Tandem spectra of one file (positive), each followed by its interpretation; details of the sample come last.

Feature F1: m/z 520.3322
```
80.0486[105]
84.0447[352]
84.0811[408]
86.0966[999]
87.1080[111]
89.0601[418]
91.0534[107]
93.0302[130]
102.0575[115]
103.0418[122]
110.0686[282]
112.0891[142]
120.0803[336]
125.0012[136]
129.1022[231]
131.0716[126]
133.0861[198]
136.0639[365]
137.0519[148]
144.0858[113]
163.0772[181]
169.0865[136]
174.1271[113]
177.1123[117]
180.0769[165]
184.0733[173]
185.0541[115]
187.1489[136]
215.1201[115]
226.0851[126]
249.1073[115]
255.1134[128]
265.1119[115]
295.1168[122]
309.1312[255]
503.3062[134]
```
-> Ion formula probably C22H50NO12+. This scan alone may not settle the call. Confidence 0.72. tR 2.3 min.
Annotated peaks: m/z 89.0601 C4H9O2+; m/z 91.0534 C7H7+; m/z 131.0716 C6H11O3+; m/z 133.0861 C6H13O3+; m/z 163.0772 C10H11O2+; m/z 169.0865 C9H13O3+; m/z 174.1271 C12H16N+; m/z 177.1123 C8H17O4+; m/z 187.1489 C14H19+; m/z 226.0851 C14H12NO2+; m/z 503.3062 C22H47O12+ (loss of NH3)

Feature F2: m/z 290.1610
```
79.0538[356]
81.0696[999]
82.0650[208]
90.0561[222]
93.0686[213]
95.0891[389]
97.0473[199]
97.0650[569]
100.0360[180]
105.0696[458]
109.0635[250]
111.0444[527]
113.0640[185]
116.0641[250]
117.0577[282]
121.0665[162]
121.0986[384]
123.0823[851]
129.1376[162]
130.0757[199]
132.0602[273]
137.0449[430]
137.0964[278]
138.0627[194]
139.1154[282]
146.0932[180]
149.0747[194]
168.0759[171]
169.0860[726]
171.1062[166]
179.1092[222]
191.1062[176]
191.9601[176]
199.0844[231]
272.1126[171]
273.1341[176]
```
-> Ion formula probably C13H24NO6+. This scan alone may not settle the call. Confidence 0.77. tR 2.3 min.
Annotated peaks: m/z 79.0538 C6H7+; m/z 81.0696 C6H9+; m/z 82.0650 C5H8N+; m/z 90.0561 C3H8NO2+; m/z 93.0686 C7H9+; m/z 97.0650 C6H9O+; m/z 105.0696 C8H9+; m/z 109.0635 C7H9O+; m/z 111.0444 C6H7O2+; m/z 121.0665 C8H9O+; m/z 123.0823 C8H11O+; m/z 137.0449 C4H9O5+; m/z 137.0964 C9H13O+; m/z 169.0860 C9H13O3+; m/z 191.1062 C12H15O2+ (loss of CH9NO4); m/z 273.1341 C13H21O6+ (loss of NH3)

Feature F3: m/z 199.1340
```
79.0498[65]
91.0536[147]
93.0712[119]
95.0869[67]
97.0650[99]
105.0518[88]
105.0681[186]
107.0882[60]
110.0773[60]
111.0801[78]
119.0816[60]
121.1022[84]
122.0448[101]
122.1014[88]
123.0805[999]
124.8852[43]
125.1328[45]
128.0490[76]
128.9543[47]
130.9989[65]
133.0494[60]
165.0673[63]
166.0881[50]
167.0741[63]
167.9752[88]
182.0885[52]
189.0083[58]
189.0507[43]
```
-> Ion formula probably C11H19O3+. Confidence 0.56. tR 2.4 min.
Structure candidates for C11H18O3 [M+H]+, most likely first: CC1(C)OC2CC3CC(O)CC3C2O1 (0.14); C=CC1(C)CC(O)C2OC(C)(C)OC21 (0.09); Robinlin, CC1=C(CCO)C(C)(C)CC(O)C1=O (0.03); something else (0.74)
Annotated peaks: m/z 91.0536 C7H7+; m/z 93.0712 C7H9+; m/z 95.0869 C7H11+; m/z 97.0650 C6H9O+; m/z 111.0801 C7H11O+ (loss of C4H8O2); m/z 121.1022 C9H13+ (loss of C2H6O3); m/z 123.0805 C8H11O+ (loss of C3H8O2); m/z 125.1328 C9H17+ (loss of C2H2O3)

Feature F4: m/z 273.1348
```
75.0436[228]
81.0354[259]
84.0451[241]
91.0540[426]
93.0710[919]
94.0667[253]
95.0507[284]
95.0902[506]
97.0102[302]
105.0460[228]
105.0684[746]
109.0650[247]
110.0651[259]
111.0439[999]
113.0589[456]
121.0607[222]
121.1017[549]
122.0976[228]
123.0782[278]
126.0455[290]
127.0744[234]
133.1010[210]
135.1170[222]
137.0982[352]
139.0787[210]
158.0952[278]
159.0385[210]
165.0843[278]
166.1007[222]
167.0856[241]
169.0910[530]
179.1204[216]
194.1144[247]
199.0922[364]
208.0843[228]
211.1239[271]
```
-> Neutral losses: C6H12O6 to 93.0710. Fragments with one fitting formula: 122.0976 C8H12N+, 94.0667 C6H8N+, 93.0710 C7H9+, 84.0451 C4H6NO+, 81.0354 C5H5O+, 75.0436 C3H7O2+. Often a marker: 84.0451 (glutamate or glutamine fragment); isomers are possible. tR 2.4 min.

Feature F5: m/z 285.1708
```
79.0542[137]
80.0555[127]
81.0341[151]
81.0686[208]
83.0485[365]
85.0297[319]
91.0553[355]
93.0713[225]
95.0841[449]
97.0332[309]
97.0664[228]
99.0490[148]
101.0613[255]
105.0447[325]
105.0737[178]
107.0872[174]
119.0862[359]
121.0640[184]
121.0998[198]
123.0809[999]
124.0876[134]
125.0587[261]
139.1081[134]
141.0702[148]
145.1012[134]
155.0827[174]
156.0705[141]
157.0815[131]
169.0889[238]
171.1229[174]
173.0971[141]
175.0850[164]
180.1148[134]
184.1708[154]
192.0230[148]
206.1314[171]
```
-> Ion formula probably C15H25O5+. Confidence 0.55. tR 2.4 min.
Annotated peaks: m/z 79.0542 C6H7+; m/z 81.0341 C5H5O+; m/z 81.0686 C6H9+; m/z 83.0485 C5H7O+; m/z 85.0297 C4H5O2+; m/z 91.0553 C7H7+; m/z 93.0713 C7H9+; m/z 95.0841 C7H11+; m/z 97.0664 C6H9O+; m/z 101.0613 C5H9O2+; m/z 107.0872 C8H11+; m/z 119.0862 C9H11+; m/z 121.0640 C8H9O+; m/z 121.0998 C9H13+; m/z 123.0809 C8H11O+; m/z 125.0587 C7H9O2+; m/z 141.0702 C11H9+; m/z 145.1012 C11H13+; m/z 173.0971 C12H13O+

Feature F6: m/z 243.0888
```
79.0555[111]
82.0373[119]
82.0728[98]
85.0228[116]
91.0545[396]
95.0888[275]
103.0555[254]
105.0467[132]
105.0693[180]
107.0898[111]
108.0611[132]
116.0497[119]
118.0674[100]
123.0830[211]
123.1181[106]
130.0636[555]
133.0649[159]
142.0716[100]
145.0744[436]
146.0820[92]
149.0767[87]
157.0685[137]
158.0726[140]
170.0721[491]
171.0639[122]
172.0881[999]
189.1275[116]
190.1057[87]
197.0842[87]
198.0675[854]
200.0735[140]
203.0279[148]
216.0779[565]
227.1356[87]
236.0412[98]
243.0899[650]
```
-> Tentatively lumichrome, Cc1cc2nc3[nH]c(=O)[nH]c(=O)c3nc2cc1C (C12H10N4O2, [M+H]+). Likely class: Pteridines and derivatives. Confidence 0.56. tR 2.4 min.
Structure candidates for C12H10N4O2 [M+H]+, most likely first: lumichrome, Cc1cc2nc3[nH]c(=O)[nH]c(=O)c3nc2cc1C (0.56); 6,7-dimethyl-1H-benzo[g]pteridine-2,4-dione, Cc1ccc2nc3[nH]c(=O)[nH]c(=O)c3nc2c1C (0.03); something else (0.41)
Annotated peaks: m/z 79.0555 C6H7+; m/z 91.0545 C7H7+; m/z 103.0555 C8H7+; m/z 105.0467 C6H5N2+; m/z 105.0693 C8H9+; m/z 116.0497 C8H6N+; m/z 130.0636 C9H8N+; m/z 133.0649 C9H9O+; m/z 145.0744 C9H9N2+ (loss of C3H2N2O2); m/z 158.0726 C9H8N3+ (loss of C3H3NO2); m/z 170.0721 C10H8N3+ (loss of C2H3NO2); m/z 172.0881 C10H10N3+ (loss of C2HNO2); m/z 197.0842 C11H9N4+ (loss of CH2O2); m/z 198.0675 C11H8N3O+ (loss of CH3NO); m/z 216.0779 C11H10N3O2+ (loss of HCN); m/z 243.0899 precursor

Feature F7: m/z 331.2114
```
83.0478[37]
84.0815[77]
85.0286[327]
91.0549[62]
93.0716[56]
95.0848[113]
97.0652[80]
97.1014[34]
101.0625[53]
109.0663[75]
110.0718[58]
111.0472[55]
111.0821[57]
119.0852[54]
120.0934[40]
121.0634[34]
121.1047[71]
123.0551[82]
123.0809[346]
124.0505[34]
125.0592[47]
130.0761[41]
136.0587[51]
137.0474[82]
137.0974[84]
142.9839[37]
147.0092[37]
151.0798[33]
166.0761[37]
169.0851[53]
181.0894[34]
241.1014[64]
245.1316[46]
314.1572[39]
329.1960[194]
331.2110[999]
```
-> Fragments with one fitting formula: 111.0821 C7H11O+, 97.1014 C7H13+, 93.0716 C7H9+, 84.0815 C5H10N+. Often a marker: 84.0815 (lysine or pipecolate immonium); isomers are possible. tR 2.4 min.

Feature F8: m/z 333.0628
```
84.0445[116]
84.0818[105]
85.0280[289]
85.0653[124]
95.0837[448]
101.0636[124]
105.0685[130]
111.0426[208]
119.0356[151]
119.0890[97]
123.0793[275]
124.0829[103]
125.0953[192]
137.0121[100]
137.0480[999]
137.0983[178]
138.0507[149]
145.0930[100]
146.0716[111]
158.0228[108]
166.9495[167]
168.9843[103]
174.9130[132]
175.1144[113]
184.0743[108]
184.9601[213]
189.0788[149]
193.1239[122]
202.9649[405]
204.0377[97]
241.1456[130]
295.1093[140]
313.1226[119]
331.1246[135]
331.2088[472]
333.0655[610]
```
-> Tentatively Sulfadimethoxine, COc1cc(NS(=O)(=O)c2ccc(N)cc2)nc(OC)n1 (C12H14N4O4S, [M+Na]+). This ion alone may not settle the call. Confidence 0.51. tR 2.5 min.
Annotated peaks: m/z 84.0445 C4H6NO+; m/z 84.0818 C5H10N+; m/z 85.0653 C5H9O+; m/z 146.0716 C8H8N3+; m/z 204.0377 C7H7N3NaO3+; m/z 333.0655 precursor

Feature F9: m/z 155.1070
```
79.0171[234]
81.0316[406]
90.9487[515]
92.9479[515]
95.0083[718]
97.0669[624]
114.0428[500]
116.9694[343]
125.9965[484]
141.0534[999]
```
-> Ion formula C9H15O2+; adduct and structure open. This scan alone may not settle the call. Some main peaks are unassigned, so the spectrum may be mixed. tR 2.5 min.

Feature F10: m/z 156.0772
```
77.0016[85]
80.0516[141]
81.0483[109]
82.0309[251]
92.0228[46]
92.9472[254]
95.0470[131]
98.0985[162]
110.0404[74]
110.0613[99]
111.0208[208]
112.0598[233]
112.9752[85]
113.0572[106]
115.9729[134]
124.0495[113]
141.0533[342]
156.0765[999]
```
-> Ion formula C6H10N3O2+; adduct and structure open. This scan alone may not settle the call. tR 2.5 min.

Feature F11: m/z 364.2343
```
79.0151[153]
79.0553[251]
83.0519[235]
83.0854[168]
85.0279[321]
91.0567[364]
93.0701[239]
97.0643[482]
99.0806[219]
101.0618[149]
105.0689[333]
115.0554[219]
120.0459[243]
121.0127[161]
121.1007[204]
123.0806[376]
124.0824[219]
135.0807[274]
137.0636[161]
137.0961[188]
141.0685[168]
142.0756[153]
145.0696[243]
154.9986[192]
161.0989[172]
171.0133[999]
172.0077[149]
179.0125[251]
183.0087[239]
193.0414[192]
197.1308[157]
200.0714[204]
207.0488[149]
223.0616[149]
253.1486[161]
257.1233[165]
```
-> Candidate ion formulas, none certain: C18H38NO2S2+ 0.31. Fragments with one fitting formula: 83.0854 C6H11+, 79.0553 C6H7+. tR 2.5 min.

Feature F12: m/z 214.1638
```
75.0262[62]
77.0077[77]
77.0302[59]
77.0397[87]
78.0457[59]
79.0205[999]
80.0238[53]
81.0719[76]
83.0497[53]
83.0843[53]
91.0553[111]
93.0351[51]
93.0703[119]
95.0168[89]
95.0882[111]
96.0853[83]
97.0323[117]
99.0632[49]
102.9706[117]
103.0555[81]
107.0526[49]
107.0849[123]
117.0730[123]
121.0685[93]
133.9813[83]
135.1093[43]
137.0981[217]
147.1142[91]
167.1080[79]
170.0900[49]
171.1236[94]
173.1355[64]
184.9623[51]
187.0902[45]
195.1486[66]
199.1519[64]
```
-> No confident match or formula. tR 2.6 min.

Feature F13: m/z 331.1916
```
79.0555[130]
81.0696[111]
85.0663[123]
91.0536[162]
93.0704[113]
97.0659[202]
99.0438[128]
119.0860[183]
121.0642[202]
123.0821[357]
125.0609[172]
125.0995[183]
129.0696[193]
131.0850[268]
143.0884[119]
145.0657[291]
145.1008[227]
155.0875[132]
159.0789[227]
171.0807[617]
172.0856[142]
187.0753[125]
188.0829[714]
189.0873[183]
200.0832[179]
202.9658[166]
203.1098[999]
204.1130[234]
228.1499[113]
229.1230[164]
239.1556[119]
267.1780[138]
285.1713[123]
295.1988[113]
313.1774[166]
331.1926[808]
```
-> Ion formula C20H27O4+; adduct and structure open. Confidence 0.99. tR 2.6 min.
Annotated peaks: m/z 79.0555 C6H7+; m/z 81.0696 C6H9+; m/z 85.0663 C5H9O+; m/z 91.0536 C7H7+; m/z 93.0704 C7H9+; m/z 97.0659 C6H9O+; m/z 99.0438 C5H7O2+; m/z 119.0860 C9H11+; m/z 121.0642 C8H9O+; m/z 123.0821 C8H11O+; m/z 125.0609 C7H9O2+; m/z 129.0696 C10H9+; m/z 131.0850 C10H11+; m/z 145.0657 C10H9O+; m/z 145.1008 C11H13+; m/z 155.0875 C12H11+; m/z 159.0789 C11H11O+; m/z 171.0807 C12H11O+; m/z 187.0753 C12H11O2+; m/z 229.1230 C15H17O2+; m/z 313.1774 C20H25O3+ (loss of H2O); m/z 331.1926 precursor

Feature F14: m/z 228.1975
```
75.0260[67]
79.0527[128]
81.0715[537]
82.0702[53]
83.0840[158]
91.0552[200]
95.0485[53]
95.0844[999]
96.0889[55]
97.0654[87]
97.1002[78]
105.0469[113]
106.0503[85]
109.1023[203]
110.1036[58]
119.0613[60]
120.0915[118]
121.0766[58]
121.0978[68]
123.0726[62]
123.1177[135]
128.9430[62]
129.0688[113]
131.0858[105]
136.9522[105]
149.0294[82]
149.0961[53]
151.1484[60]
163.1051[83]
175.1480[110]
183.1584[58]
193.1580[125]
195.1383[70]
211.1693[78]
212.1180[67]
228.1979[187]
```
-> Ion formula probably C13H26NO2+. Confidence 0.80. tR 2.6 min.
Annotated peaks: m/z 79.0527 C6H7+; m/z 81.0715 C6H9+; m/z 83.0840 C6H11+; m/z 91.0552 C7H7+; m/z 95.0485 C6H7O+; m/z 95.0844 C7H11+; m/z 97.0654 C6H9O+; m/z 97.1002 C7H13+; m/z 109.1023 C8H13+; m/z 123.1177 C9H15+; m/z 151.1484 C11H19+ (loss of C2H7NO2); m/z 175.1480 C13H19+ (loss of 2 H2O + NH3); m/z 193.1580 C13H21O+ (loss of H2O + NH3); m/z 211.1693 C13H23O2+ (loss of NH3); m/z 228.1979 precursor

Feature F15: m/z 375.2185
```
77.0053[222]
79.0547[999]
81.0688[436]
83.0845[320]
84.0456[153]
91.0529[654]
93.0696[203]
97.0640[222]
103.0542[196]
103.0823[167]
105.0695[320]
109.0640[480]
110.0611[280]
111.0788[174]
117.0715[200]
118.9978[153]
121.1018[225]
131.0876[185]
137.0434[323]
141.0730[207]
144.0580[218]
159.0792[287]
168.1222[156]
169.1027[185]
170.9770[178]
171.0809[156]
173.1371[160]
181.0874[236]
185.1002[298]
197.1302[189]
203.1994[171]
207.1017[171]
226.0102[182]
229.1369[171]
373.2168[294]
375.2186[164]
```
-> Fragments with one fitting formula: 121.1018 C9H13+, 84.0456 C4H6NO+, 83.0845 C6H11+. Often a marker: 84.0456 (glutamate or glutamine fragment); isomers are possible. tR 2.6 min.

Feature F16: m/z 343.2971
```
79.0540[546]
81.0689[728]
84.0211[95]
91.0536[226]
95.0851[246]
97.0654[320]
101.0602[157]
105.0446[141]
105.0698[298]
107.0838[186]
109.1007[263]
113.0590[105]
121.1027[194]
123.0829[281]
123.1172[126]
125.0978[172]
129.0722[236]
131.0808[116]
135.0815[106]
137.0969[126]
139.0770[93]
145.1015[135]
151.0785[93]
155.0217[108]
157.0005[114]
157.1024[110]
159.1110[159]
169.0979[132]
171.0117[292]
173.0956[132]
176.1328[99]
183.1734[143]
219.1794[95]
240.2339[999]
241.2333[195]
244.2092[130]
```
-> Ion formula probably C19H39N2O3+. This scan alone may not settle the call. Confidence 0.72. tR 2.6 min.
Annotated peaks: m/z 79.0540 C6H7+; m/z 81.0689 C6H9+; m/z 91.0536 C7H7+; m/z 95.0851 C7H11+; m/z 97.0654 C6H9O+; m/z 101.0602 C5H9O2+; m/z 105.0446 C6H5N2+; m/z 105.0698 C8H9+; m/z 107.0838 C8H11+; m/z 109.1007 C8H13+; m/z 113.0590 C6H9O2+; m/z 121.1027 C9H13+; m/z 123.1172 C9H15+; m/z 125.0978 C8H13O+; m/z 131.0808 C5H11N2O2+; m/z 135.0815 C9H11O+; m/z 137.0969 C9H13O+; m/z 139.0770 C8H11O2+; m/z 145.1015 C11H13+; m/z 157.1024 C12H13+; m/z 169.0979 C8H13N2O2+; m/z 173.0956 C12H13O+; m/z 183.1734 C12H23O+; m/z 240.2339 C15H30NO+

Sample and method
Source: Mus musculus
MS platform: maXis
Health: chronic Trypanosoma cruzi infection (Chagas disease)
Material: heart tissue
Dataset: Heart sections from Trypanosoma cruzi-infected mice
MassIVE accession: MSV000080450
